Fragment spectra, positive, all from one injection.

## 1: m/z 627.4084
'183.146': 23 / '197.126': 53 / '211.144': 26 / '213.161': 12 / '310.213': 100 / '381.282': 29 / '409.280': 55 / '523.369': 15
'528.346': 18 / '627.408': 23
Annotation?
Likely formula C30H54N6O8 ([M+H]+, ion C30H55N6O8+). A better scan would help confirm this. (p = 0.74). Retention time: 3.5 min.
Assigned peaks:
  627.408 = precursor
  523.369 = C24H51N4O8+
  310.213 = C16H28N3O3+
  211.144 = C11H19N2O2+
  197.126 = C8H15N5O+•

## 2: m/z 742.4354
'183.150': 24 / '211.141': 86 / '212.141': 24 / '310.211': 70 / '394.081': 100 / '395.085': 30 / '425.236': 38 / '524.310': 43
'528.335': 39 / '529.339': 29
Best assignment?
Best ion formula, uncertain: C34H60N7O11+. A better scan would help confirm this. (p = 0.72). Retention time: 3.5 min.
Assigned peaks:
  211.141 = C6H19N4O4+
  183.150 = C10H19N2O+

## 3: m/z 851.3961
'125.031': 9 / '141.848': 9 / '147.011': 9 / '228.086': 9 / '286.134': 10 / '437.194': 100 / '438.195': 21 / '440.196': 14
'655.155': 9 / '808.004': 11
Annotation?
Best ion formula, uncertain: C48H60NaO12+. A better scan would help confirm this. (p = 0.75). Retention time: 5.8 min.

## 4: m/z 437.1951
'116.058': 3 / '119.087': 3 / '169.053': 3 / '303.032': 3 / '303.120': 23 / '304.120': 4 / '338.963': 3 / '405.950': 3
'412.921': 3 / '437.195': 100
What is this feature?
Best ion formula, uncertain: C24H30NaO6+. A better scan would help confirm this. Retention time: 5.9 min.

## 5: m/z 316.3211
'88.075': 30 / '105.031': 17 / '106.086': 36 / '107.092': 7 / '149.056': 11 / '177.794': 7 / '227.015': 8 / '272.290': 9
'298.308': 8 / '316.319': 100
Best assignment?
Likely formula C19H41NO2 ([M+H]+, ion C19H42NO2+). Retention time: 6.2 min.

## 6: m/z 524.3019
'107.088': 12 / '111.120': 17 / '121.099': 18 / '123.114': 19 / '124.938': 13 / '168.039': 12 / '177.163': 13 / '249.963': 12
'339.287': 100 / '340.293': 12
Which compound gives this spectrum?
Best ion formula, uncertain: C24H47NO9P+. A better scan would help confirm this. Retention time: 6.6 min.

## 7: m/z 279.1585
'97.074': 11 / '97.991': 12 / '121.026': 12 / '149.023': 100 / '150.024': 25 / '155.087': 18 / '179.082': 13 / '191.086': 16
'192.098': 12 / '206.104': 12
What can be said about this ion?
Likely formula C16H22O4 ([M+H]+, ion C16H23O4+). Some main peaks are unassigned, so the spectrum may be mixed. Retention time: 7.2 min.

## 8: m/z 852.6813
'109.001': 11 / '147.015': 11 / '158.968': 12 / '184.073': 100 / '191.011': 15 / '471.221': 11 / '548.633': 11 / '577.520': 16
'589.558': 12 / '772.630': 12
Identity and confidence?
Tentatively the lipid PC O-42:4 (C50H94NO7P, [M+H]+). A better scan would help confirm this. (p = 0.67). Retention time: 7.8 min.
Assigned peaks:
  589.558 = C39H73O3+
  577.520 = C37H69O4+
  184.073 = C5H15NO4P+
  158.968 = CH4O7P+

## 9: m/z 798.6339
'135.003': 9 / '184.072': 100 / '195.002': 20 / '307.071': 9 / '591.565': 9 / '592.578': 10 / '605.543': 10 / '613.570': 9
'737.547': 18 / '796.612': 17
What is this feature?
Tentatively the lipid PC O-38:3 (C46H88NO7P, [M+H]+). (p = 0.57). Retention time: 8.0 min.
Assigned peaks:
  184.072 = C5H15NO4P+

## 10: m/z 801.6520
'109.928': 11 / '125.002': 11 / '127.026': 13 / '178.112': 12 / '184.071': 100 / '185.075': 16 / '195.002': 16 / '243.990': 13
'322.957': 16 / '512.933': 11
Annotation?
Best ion formula, uncertain: C46H91NO7P+. What was isolated is the M+1 isotope of that ion. Retention time: 8.1 min.

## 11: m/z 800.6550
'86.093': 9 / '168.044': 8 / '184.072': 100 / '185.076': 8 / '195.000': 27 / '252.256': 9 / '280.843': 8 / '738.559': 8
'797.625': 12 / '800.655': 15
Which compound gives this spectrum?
Best ion formula, uncertain: C46H91NO7P+. Retention time: 8.2 min.

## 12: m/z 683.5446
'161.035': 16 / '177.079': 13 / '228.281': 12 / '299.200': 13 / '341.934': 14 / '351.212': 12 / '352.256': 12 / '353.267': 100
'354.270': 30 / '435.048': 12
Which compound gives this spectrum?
Best ion formula, uncertain: C38H76NaO8+. A better scan would help confirm this. Some main peaks are unassigned, so the spectrum may be mixed. Retention time: 8.3 min.

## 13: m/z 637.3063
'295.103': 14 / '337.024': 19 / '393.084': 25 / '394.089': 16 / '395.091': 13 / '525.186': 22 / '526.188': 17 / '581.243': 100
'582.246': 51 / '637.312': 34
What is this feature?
Neutral losses: C4H8 to 581.243. No formula scored well. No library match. Retention time: 8.5 min.

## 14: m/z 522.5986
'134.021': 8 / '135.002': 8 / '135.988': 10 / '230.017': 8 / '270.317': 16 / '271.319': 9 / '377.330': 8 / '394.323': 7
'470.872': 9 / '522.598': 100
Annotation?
Best ion formula, uncertain: C36H76N+. A better scan would help confirm this. Retention time: 8.6 min.

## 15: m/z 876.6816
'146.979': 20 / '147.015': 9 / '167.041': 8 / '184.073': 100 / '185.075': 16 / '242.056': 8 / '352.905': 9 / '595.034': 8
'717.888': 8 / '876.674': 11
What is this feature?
Probably PC O-44:6, C52H94NO7P, as [M+H]+. (p = 0.74). Retention time: 8.7 min.
Assigned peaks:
  876.674 = precursor
  184.073 = C5H15NO4P+

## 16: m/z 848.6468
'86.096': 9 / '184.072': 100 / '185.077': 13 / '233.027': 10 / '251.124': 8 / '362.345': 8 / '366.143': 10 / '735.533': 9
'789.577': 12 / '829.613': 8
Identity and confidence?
Tentatively the lipid PC O-42:6 (C50H90NO7P, [M+H]+). A better scan would help confirm this. (p = 0.69). Retention time: 9.0 min.
Assigned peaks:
  789.577 = C47H82O7P+ (C3H9N lost)
  735.533 = C43H76O7P+
  184.072 = C5H15NO4P+
  86.096 = C5H12N+

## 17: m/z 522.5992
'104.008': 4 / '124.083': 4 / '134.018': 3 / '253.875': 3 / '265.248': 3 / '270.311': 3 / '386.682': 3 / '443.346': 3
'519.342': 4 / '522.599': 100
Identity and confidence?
Best ion formula, uncertain: C36H76N+. A better scan would help confirm this. Retention time: 9.1 min.

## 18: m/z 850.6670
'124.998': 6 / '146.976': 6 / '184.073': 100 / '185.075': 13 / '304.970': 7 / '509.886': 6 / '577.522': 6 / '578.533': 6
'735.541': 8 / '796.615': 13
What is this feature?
Probably PC O-42:5, C50H92NO7P, as [M+H]+. (p = 0.88). Retention time: 9.2 min.
Assigned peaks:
  578.533 = C40H68NO+
  184.073 = C5H15NO4P+

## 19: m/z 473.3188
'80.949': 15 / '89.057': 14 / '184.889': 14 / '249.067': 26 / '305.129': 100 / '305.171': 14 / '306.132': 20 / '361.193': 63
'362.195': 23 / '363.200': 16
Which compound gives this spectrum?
Best ion formula, uncertain: C29H46O3P+. A better scan would help confirm this. Retention time: 9.7 min.

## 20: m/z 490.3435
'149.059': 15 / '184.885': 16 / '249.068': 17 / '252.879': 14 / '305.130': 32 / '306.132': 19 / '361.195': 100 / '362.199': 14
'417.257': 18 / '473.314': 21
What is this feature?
Best ion formula, uncertain: C31H44N3O2+. A better scan would help confirm this. Retention time: 9.7 min.

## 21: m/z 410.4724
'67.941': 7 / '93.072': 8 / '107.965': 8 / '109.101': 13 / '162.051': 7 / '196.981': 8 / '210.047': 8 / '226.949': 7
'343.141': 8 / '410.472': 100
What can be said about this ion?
Best ion formula, uncertain: C28H60N+. Retention time: 9.7 min.

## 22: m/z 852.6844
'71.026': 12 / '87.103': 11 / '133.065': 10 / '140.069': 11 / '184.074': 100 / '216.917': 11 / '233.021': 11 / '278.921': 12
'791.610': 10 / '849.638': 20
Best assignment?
Tentatively the lipid PC O-42:4 (C50H94NO7P, [M+H]+). (p = 0.57). Retention time: 9.7 min.
Assigned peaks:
  233.021 = C8H10O6P+
  184.074 = C5H15NO4P+
  133.065 = C9H9O+

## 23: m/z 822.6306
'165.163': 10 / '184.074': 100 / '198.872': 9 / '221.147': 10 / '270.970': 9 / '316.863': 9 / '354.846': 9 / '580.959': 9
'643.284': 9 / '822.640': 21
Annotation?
Tentatively the lipid PC O-40:5 (C48H88NO7P, [M+H]+). A better scan would help confirm this. (p = 0.69). Retention time: 9.8 min.
Assigned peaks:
  822.640 = precursor
  184.074 = C5H15NO4P+
  165.163 = C12H21+

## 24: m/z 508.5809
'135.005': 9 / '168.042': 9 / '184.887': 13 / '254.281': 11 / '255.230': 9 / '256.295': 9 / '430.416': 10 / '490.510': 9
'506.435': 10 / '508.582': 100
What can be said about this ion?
Best ion formula, uncertain: C35H74N+. Retention time: 9.8 min.

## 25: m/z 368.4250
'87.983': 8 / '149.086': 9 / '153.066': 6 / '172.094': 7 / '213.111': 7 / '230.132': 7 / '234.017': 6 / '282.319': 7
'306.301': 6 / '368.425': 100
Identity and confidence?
Best ion formula, uncertain: C25H54N+. A better scan would help confirm this. Retention time: 10.1 min.

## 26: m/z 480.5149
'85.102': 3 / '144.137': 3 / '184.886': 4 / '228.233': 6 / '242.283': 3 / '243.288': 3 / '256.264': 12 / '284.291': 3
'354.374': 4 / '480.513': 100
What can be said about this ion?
Best ion formula, uncertain: C32H66NO+. A better scan would help confirm this. Retention time: 10.2 min.

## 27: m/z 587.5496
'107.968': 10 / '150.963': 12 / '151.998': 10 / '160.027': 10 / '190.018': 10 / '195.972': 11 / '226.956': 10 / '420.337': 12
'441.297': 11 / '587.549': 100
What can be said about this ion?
Best ion formula, uncertain: C36H72N2NaO2+. Another ion of the same compound would help confirm this. Retention time: 10.2 min.

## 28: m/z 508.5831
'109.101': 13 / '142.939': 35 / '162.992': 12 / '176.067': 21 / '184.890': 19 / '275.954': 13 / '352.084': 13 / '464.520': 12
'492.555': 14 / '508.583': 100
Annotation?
Best ion formula, uncertain: C35H74N+. A better scan would help confirm this. Some main peaks are unassigned, so the spectrum may be mixed. Retention time: 10.4 min.

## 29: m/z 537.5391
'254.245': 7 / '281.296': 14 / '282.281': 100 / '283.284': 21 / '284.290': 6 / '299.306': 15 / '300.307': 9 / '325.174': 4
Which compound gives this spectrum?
Best ion formula, uncertain: C34H69N2O2+. A better scan would help confirm this. (p = 0.73). Retention time: 10.5 min.
Assigned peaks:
  299.306 = C18H39N2O+
  282.281 = C18H36NO+
  281.296 = C18H37N2+
Structure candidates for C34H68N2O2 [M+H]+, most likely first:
  N-[2-(hexadecanoylamino)ethyl]hexadecanamide, CCCCCCCCCCCCCCCC(=O)NCCNC(=O)CCCCCCCCCCCCCCC, p=24%
  none of these, p=76%

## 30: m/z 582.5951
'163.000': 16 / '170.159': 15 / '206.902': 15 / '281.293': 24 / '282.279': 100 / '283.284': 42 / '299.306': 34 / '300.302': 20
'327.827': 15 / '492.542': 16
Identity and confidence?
Best ion formula, uncertain: C36H76N3O2+. Another ion of the same compound would help confirm this. Some main peaks are unassigned, so the spectrum may be mixed. Retention time: 10.5 min.

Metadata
Sample origin: Homo sapiens
Acquired on: maXis
Method: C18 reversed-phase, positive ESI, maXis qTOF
Material: mouth rinse
Project: Cross Sectional CF Sputum Samples
MassIVE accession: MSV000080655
